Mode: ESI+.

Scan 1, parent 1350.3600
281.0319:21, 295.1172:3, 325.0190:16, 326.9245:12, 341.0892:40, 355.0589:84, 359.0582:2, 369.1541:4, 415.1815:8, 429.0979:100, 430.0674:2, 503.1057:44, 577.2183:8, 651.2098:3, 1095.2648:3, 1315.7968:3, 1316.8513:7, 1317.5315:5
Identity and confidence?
Likely siloxane background ion. This scan alone may not settle the call. (p = 0.93). Retention 4197 s.

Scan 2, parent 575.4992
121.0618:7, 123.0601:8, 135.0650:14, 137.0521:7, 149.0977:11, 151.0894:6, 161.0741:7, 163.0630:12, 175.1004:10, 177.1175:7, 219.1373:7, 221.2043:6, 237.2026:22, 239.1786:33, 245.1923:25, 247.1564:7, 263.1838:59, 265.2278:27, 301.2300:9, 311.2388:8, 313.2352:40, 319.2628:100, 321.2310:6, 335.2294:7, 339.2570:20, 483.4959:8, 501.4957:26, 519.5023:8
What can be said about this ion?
Best ion formula, uncertain: C37H67O4+. Retention 4200 s.

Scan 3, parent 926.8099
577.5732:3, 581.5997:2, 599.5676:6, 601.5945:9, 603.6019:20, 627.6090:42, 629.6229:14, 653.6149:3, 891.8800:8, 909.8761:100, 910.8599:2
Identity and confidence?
Composition C59H108NO6+; not identified further. This scan alone may not settle the call. Some main peaks are unassigned, so the spectrum may be mixed. Retention 4211 s.

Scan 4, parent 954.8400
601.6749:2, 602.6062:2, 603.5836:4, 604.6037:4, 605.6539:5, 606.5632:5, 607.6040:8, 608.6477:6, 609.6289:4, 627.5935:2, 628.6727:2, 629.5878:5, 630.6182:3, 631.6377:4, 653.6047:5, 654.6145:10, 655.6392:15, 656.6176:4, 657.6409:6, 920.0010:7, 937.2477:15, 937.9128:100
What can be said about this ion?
Best ion formula, uncertain: C61H112NO6+. This scan alone may not settle the call. Some main peaks are unassigned, so the spectrum may be mixed. Retention 4213 s.

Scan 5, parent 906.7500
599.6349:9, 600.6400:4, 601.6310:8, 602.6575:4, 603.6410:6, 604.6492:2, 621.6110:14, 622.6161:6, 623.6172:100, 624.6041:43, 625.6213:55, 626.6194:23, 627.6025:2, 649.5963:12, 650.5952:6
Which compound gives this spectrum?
Fragment formulas: 626.6194 C43H80NO+, 624.6041 C43H78NO+, 603.6410 C42H83O+. Best ion formula, uncertain: C58H100NO6+. (p = 0.76). Retention 4210 s.

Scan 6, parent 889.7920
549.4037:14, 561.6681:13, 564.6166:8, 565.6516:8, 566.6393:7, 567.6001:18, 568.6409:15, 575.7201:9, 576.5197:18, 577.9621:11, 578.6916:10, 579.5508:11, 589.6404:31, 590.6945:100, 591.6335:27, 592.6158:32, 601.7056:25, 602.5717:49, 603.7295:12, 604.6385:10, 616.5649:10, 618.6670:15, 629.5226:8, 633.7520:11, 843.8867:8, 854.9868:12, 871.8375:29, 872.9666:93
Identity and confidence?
Best ion formula, uncertain: C55H105N2O6+. Another ion of the same compound would help confirm this. Retention 4203 s.

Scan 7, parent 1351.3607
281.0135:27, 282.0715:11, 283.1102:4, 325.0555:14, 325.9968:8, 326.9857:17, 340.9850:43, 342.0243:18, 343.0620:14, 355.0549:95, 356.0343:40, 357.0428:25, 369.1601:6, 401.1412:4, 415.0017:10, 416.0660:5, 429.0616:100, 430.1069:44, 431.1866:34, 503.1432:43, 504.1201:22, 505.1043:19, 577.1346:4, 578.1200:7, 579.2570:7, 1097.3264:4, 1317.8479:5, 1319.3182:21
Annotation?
Likely siloxane background ion. This scan alone may not settle the call. (p = 0.93). Retention 4194 s.

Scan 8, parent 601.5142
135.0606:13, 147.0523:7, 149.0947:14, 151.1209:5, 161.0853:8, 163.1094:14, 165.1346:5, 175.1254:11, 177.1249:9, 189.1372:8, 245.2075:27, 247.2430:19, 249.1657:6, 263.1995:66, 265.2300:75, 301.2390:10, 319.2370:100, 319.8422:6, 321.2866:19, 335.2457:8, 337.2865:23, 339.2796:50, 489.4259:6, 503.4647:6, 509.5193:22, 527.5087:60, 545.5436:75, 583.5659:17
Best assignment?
Best ion formula, uncertain: C39H69O4+. This scan alone may not settle the call. Some main peaks are unassigned, so the spectrum may be mixed. Retention 4194 s.

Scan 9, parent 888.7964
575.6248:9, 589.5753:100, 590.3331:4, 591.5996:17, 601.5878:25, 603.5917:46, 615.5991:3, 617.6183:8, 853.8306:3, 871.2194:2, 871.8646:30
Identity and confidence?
Best ion formula, uncertain: C56H106NO6+. (p = 0.79). Retention 4212 s.

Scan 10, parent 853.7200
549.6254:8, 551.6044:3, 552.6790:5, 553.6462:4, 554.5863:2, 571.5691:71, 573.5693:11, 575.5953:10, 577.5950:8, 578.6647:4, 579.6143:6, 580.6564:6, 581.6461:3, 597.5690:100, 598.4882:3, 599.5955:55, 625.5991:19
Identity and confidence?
Composition C53H98NaO6+; not identified further. This scan alone may not settle the call. Retention 4189 s.

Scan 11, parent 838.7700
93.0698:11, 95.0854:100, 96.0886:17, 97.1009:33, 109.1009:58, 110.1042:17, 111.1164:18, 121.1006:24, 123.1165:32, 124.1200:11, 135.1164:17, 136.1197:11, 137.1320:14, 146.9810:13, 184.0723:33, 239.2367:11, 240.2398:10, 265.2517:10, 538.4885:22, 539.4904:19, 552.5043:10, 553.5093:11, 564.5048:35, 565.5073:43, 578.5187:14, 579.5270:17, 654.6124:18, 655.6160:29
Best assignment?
Small ions: 123.1165 C9H15+, 121.1006 C9H13+, 109.1009 C8H13+, 97.1009 C7H13+, 95.0854 C7H11+. No confident formula. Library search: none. Retention 4213 s.

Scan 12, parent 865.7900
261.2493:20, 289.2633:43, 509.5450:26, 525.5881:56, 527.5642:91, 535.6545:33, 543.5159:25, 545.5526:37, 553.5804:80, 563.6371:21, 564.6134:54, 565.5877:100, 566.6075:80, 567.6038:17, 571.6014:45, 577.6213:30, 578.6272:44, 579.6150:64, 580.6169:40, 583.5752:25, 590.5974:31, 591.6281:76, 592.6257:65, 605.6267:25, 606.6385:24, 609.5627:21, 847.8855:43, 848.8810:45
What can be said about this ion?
Best ion formula, uncertain: C53H105N2O6+. Another ion of the same compound would help confirm this. Retention 4216 s.

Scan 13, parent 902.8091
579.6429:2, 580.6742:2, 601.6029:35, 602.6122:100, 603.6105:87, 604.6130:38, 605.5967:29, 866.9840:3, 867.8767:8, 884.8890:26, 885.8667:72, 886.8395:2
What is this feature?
Best ion formula, uncertain: C57H108NO6+. This scan alone may not settle the call. Retention 4191 s.

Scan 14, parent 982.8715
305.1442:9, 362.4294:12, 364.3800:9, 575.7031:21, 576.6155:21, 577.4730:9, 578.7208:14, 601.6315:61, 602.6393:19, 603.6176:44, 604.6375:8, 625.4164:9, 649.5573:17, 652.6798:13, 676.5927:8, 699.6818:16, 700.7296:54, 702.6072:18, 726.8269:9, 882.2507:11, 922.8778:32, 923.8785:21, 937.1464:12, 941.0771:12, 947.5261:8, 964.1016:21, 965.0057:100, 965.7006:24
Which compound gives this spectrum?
Best ion formula, uncertain: C63H116NO6+. Retention 4198 s.

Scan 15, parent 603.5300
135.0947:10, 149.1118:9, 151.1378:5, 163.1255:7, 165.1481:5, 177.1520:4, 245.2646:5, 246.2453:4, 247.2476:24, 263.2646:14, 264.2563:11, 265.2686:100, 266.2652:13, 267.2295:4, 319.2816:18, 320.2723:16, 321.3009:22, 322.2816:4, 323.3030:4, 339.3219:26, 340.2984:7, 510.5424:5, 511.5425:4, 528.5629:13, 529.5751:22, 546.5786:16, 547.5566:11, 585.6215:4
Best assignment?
Composition C39H71O4+; not identified further. This scan alone may not settle the call. Some main peaks are unassigned, so the spectrum may be mixed. Retention 4195 s.

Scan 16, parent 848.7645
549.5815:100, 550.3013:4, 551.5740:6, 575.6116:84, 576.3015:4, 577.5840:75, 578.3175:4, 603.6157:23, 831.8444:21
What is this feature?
Composition C53H102NO6+; not identified further. Likely class: Glycerolipids. This scan alone may not settle the call. (p = 0.98). Retention 4185 s.

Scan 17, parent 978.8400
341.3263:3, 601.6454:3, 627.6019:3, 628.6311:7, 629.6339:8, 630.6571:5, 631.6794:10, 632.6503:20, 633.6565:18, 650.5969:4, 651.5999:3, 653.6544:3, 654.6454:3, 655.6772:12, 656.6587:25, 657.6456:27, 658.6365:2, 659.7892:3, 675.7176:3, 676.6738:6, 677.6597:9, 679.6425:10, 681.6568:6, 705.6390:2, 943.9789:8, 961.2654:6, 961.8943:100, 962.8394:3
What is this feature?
Best ion formula, uncertain: C63H112NO6+. This scan alone may not settle the call. Retention 4216 s.

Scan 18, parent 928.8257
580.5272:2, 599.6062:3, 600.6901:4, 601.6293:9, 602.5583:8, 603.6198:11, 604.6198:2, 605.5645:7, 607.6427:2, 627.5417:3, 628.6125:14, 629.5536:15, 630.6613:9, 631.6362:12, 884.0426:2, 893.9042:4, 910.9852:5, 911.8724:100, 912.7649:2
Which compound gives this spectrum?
Best ion formula, uncertain: C59H110NO6+. Some main peaks are unassigned, so the spectrum may be mixed. Retention 4200 s.

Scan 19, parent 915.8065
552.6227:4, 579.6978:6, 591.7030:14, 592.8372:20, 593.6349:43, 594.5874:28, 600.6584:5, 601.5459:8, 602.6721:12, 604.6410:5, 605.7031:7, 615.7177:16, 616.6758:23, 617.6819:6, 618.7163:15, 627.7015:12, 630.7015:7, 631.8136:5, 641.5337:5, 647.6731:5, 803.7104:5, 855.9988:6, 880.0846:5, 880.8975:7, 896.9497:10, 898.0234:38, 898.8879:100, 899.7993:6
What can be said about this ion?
Best ion formula, uncertain: C57H107N2O6+. Another ion of the same compound would help confirm this. Retention 4209 s.

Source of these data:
Organism: Mus musculus
MS platform: LTQ Orbitrap Velos
Preparation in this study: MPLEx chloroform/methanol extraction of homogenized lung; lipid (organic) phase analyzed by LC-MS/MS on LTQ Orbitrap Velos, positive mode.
Time: 4 days
Method: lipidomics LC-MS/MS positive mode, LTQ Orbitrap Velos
Material: lung
Project: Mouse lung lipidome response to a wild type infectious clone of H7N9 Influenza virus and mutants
